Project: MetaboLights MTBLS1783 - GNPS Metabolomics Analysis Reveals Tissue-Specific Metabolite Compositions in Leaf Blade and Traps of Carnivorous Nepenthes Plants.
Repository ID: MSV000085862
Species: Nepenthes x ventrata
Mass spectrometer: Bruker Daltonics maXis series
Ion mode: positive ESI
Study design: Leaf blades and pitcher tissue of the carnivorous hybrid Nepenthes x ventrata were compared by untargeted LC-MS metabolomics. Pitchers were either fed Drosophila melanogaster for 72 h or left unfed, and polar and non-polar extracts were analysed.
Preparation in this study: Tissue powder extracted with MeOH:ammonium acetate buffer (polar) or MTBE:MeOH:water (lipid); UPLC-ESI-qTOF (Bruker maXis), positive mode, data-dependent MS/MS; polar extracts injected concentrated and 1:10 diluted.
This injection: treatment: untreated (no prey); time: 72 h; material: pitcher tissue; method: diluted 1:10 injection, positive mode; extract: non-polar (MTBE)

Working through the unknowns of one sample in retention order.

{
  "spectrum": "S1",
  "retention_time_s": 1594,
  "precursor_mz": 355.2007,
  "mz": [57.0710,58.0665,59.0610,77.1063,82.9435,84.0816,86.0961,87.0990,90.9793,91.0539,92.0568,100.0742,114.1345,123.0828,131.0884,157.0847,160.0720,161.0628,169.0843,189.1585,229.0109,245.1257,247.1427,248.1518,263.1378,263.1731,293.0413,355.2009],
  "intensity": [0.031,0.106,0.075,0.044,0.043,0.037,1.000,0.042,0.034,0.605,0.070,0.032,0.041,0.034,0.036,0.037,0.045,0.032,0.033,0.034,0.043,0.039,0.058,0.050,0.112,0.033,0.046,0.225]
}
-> Candidate ion formulas, none certain: C21H27N2O3+ (score 0.58, explains 40%). If right, neutral C21H26N2O3, [M+H]+. Under C21H27N2O3+: assigned ions: 263.1378 C14H19N2O3+, 91.0539 C7H7+, 86.0961 C5H12N+, 59.0610 C2H7N2+.

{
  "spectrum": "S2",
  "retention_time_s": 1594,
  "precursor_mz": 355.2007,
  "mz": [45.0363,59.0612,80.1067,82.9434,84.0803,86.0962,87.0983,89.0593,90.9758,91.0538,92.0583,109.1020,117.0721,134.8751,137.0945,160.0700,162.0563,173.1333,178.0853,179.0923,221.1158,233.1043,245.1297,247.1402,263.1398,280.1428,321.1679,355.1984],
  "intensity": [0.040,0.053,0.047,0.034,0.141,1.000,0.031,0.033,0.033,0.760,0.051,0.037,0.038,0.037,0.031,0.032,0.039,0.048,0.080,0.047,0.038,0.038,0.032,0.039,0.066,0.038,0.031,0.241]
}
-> Candidate ion formulas, none certain: C21H27N2O3+ (score 0.65, explains 46%). If right, neutral C21H26N2O3, [M+H]+. Under C21H27N2O3+: peaks explained: 178.0853 C10H12NO2+, 91.0538 C7H7+, 86.0962 C5H12N+, 84.0803 C5H10N+, 59.0612 C2H7N2+.

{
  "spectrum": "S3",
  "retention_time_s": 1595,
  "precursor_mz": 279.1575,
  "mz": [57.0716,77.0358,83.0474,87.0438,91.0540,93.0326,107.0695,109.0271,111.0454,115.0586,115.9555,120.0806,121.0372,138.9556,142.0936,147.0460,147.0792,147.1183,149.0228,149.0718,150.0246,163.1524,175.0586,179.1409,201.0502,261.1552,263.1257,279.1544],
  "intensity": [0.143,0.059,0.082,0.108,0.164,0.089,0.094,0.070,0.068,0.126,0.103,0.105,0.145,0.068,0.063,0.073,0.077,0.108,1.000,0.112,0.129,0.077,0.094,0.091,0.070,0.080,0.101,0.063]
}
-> Small ions: 120.0806 C8H10N+, 91.0540 C7H7+, 87.0438 C4H7O2+. Possible markers: 91.0540 (benzyl or tropylium).

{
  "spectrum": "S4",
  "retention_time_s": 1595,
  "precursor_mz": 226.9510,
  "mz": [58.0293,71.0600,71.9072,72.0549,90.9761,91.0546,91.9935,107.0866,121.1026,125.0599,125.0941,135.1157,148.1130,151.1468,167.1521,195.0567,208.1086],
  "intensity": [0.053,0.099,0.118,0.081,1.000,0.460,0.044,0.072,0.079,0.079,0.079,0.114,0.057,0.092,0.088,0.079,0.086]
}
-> Not annotated.

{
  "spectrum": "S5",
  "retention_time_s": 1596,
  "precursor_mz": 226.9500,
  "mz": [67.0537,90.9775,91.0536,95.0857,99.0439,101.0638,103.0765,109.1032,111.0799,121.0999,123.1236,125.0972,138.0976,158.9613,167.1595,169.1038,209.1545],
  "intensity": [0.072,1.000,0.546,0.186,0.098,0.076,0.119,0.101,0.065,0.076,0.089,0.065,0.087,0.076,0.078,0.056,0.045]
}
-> Unknown.

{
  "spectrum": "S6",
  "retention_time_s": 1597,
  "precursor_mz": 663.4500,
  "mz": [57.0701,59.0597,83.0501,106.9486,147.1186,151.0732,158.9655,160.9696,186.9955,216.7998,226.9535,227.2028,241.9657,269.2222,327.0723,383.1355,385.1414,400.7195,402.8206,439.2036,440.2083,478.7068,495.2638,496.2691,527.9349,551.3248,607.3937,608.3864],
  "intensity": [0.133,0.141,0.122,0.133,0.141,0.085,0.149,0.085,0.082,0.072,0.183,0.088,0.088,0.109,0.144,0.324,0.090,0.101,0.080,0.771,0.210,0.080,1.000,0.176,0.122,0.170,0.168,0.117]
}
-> Best ion formula, uncertain: C42H64O4P+.

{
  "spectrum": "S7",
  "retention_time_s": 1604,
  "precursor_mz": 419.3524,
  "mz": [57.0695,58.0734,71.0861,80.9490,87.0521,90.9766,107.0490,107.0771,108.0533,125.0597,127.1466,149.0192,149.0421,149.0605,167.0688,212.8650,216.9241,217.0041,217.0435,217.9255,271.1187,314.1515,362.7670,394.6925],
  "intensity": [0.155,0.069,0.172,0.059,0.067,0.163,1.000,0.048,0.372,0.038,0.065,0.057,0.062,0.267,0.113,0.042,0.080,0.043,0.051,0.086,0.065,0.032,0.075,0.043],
  "assignment": ["C4H9+","","C5H11+","","","","C7H7O+","","","","","","","","","","","","","","","","",""]
}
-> Ion C27H47O3+, likely [M+H]+ of C27H46O3; structure open. This scan alone may not settle the call. (p = 0.91).
Ranked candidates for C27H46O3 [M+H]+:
- octadecyl 3-(4-hydroxyphenyl)propanoate, CCCCCCCCCCCCCCCCCCOC(=O)CCc1ccc(O)cc1 (18%)
- octadecyl 3-(2-hydroxyphenyl)propanoate, CCCCCCCCCCCCCCCCCCOC(=O)CCc1ccccc1O (10%)
- decyl 3-(3,5-ditert-butyl-4-hydroxyphenyl)propanoate, CCCCCCCCCCOC(=O)CCc1cc(C(C)(C)C)c(O)c(C(C)(C)C)c1 (3%)
- 3-(4-octadecoxyphenyl)propanoic acid, CCCCCCCCCCCCCCCCCCOc1ccc(CCC(=O)O)cc1 (3%)
- none of these (66%)

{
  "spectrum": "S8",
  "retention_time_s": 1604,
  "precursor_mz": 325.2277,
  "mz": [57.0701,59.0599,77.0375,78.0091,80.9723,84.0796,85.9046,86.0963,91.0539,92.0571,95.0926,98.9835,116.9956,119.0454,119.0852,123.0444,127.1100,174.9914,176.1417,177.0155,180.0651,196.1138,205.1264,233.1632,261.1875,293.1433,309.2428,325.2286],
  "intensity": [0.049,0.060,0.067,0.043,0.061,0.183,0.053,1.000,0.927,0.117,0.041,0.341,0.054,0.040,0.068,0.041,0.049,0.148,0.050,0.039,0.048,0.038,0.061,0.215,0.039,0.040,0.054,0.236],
  "assignment": ["C4H9+","C2H7N2+","C6H5+ phenyl","","","","","C5H12N+","C7H7+ benzyl/tropylium","","","","","","C9H11+","","","","","","","","","","","","","precursor"]
}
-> [M]+ of C21H29N2O, probably Denatonium, CC[N+](CC)(CC(=O)Nc1c(C)cccc1C)Cc1ccccc1. (p = 0.87).
Ranked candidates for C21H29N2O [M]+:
- Denatonium, CC[N+](CC)(CC(=O)Nc1c(C)cccc1C)Cc1ccccc1 (87%)
- none of these (13%)
